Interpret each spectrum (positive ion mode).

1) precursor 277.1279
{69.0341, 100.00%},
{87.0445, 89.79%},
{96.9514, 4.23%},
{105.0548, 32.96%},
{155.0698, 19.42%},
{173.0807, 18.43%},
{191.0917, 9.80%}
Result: [M+H]+ of C12H20O7, probably 3R-[3R-(3R-Hydroxybutyryloxy)-butyryloxy)buteric acid, CC(O)CC(=O)OC(C)CC(=O)OC(C)CC(=O)O. Likely class: Carboxylic acids and derivatives. RT = 5.6 min.
Peak formulas, by exact mass: 191.0917: C8H15O5+ loss of C4H6O2; 173.0807: C8H13O4+ loss of C4H8O3; 155.0698: C8H11O3+ loss of C4H10O4; 105.0548: C4H9O3+ loss of C8H12O4; 87.0445: C4H7O2+ loss of C8H14O5; 69.0341: C4H5O+
Ranked candidates for C12H20O7 [M+H]+: 0.76 3R-[3R-(3R-Hydroxybutyryloxy)-butyryloxy)buteric acid, CC(O)CC(=O)OC(C)CC(=O)OC(C)CC(=O)O; 0.24 something else

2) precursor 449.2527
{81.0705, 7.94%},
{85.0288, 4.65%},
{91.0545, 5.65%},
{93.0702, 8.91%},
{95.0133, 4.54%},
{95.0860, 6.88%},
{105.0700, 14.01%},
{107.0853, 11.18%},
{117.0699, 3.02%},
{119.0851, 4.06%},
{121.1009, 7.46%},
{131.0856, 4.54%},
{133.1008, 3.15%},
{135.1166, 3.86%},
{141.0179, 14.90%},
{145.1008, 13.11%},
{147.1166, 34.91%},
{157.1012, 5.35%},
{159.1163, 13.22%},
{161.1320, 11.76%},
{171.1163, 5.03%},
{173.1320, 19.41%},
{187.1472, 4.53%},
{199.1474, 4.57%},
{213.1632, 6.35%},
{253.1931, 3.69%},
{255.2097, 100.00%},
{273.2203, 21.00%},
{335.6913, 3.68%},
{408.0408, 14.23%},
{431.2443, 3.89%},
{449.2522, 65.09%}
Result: Composition C25H37O7+; not identified further. RT = 5.6 min

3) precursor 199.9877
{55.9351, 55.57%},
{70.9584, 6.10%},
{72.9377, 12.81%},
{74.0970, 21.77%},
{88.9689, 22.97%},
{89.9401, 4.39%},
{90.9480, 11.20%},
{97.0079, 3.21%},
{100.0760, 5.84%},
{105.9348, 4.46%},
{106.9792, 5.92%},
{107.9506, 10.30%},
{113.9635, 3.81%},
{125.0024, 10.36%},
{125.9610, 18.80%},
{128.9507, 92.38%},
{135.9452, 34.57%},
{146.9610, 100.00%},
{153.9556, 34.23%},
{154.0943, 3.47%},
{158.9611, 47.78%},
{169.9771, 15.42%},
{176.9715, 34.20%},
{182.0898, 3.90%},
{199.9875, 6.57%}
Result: Reads as inorganic or metal-containing ion. RT = 5.6 min

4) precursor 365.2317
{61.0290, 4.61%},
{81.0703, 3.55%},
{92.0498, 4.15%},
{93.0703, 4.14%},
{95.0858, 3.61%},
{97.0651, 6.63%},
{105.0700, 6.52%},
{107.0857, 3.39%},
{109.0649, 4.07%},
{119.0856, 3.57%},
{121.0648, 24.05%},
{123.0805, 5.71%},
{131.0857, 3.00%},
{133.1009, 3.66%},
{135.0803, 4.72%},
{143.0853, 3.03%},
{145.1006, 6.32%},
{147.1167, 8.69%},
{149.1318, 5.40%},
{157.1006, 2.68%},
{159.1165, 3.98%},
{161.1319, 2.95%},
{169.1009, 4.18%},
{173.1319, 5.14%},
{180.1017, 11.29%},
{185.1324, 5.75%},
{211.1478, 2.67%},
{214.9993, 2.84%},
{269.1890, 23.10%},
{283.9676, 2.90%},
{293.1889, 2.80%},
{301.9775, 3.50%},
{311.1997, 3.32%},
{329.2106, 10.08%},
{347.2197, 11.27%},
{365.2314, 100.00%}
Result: C21H33O5+; most likely C21H32O5 as [M+H]+. No structure assigned. RT = 5.6 min.
Peak formulas, by exact mass: 365.2314: C21H33O5+ precursor; 185.1324: C14H17+ loss of C7H16O5; 173.1319: C13H17+ loss of C8H16O5; 169.1009: C13H13+ loss of C8H20O5; 161.1319: C12H17+; 159.1165: C12H15+; 157.1006: C12H13+; 149.1318: C11H17+; 147.1167: C11H15+; 145.1006: C11H13+; 143.0853: C11H11+; 135.0803: C9H11O+; 133.1009: C10H13+; 131.0857: C10H11+; 123.0805: C8H11O+; 121.0648: C8H9O+; 119.0856: C9H11+; 109.0649: C7H9O+; 107.0857: C8H11+; 105.0700: C8H9+; 97.0651: C6H9O+; 95.0858: C7H11+; 93.0703: C7H9+; 81.0703: C6H9+; 61.0290: C2H5O2+
Ranked candidates for C21H32O5 [M+H]+: 0.45 20alpha-Dihydrocortisol, CC12CCC(=O)C=C1CCC1C2C(O)CC2(C)C1CCC2(O)C(O)CO; 0.07 CC12C(=CC(=O)CC1O)CCC1C2CCC2(C)C1CCC2(O)C(O)CO; 0.48 something else

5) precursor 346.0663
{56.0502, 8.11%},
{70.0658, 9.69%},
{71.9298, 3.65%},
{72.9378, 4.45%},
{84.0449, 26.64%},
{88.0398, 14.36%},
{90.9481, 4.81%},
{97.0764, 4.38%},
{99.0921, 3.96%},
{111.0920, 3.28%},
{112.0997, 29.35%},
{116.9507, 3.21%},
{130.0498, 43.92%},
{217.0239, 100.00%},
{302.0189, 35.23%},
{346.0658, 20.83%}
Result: Neutral losses: C5H7NO3 to 217.0239. By mass alone: 130.0498 C5H8NO3+, 88.0398 C3H6NO2+, 84.0449 C4H6NO+, 70.0658 C4H8N+. Commonly read as 84.0449 (glutamate or glutamine fragment), though other structures fit. RT = 5.5 min

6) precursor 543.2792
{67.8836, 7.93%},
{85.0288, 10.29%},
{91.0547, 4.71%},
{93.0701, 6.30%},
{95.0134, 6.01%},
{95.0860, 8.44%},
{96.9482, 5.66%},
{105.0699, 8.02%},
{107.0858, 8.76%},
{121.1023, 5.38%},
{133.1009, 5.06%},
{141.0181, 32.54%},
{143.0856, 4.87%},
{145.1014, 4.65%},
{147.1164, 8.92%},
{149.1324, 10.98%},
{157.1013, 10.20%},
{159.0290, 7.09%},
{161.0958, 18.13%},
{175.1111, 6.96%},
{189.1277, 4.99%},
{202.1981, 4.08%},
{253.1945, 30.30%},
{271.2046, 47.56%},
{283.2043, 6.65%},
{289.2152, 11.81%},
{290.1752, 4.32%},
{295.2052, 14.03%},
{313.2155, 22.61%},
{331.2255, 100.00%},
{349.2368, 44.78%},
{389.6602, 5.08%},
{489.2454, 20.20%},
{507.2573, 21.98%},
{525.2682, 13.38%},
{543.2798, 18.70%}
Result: C27H43O11+; most likely C27H42O11 as [M+H]+. No structure assigned. RT = 5.6 min

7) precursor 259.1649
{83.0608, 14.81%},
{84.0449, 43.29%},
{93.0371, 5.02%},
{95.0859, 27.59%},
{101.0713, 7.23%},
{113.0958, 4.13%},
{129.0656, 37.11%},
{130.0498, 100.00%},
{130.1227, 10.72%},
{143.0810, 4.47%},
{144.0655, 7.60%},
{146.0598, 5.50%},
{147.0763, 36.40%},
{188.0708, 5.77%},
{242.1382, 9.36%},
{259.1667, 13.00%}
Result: Tentatively 4-methylhexanoylglutamine, CCC(C)CCC(=O)NC(CCC(N)=O)C(=O)O or a related isomer (C12H22N2O4, [M+H]+). Likely class: Carboxylic acids and derivatives. RT = 5.5 min.
Peak formulas, by exact mass: 259.1667: C12H23N2O4+ precursor; 242.1382: C12H20NO4+ loss of NH3; 147.0763: C5H11N2O3+ loss of C7H12O; 146.0598: C9H8NO+ loss of C3H15NO3; 144.0655: C6H10NO3+ loss of C6H13NO; 143.0810: C6H11N2O2+ loss of C6H12O2; 130.1227: C7H16NO+ loss of C5H7NO3; 130.0498: C5H8NO3+ loss of C7H15NO; 129.0656: C5H9N2O2+ loss of C7H14O2; 113.0958: C7H13O+ loss of C5H10N2O3; 101.0713: C4H9N2O+ loss of C8H14O3; 95.0859: C7H11+ loss of C5H12N2O4; 84.0449: C4H6NO+ loss of C8H17NO3; 83.0608: C4H7N2+ loss of C8H16O4
Ranked candidates for C12H22N2O4 [M+H]+: 0.30 Gln-C7:0, CCCCCCC(=O)NC(CCC(N)=O)C(=O)O; 0.14 4-methylhexanoylglutamine, CCC(C)CCC(=O)NC(CCC(N)=O)C(=O)O; 0.04 CC(C)CCCC(=O)NC(CCC(N)=O)C(=O)O (in silico); 0.52 something else

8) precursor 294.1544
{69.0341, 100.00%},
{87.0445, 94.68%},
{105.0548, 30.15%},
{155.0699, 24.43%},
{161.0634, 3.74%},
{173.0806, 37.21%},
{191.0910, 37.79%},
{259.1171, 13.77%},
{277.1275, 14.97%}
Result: [M+NH4]+ of C12H20O7, probably 3R-[3R-(3R-Hydroxybutyryloxy)-butyryloxy)buteric acid, CC(O)CC(=O)OC(C)CC(=O)OC(C)CC(=O)O. RT = 5.6 min.
Peak formulas, by exact mass: 191.0910: C8H15O5+ loss of C4H9NO2; 173.0806: C8H13O4+ loss of C4H11NO3; 155.0699: C8H11O3+ loss of C4H13NO4; 105.0548: C4H9O3+ loss of C8H15NO4; 87.0445: C4H7O2+; 69.0341: C4H5O+
Ranked candidates for C12H20O7 [M+NH4]+: 0.71 3R-[3R-(3R-Hydroxybutyryloxy)-butyryloxy)buteric acid, CC(O)CC(=O)OC(C)CC(=O)OC(C)CC(=O)O; 0.04 2-[3-(4-hydroxybutanoyloxy)butanoyloxy]butanoic acid, CCC(OC(=O)CC(C)OC(=O)CCCO)C(=O)O; 0.25 something else

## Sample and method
Sample origin: Homo sapiens
Study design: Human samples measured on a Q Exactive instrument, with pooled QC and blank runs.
Method: Q Exactive
Dataset: data grenoble-08-06-2020-blabla
Repository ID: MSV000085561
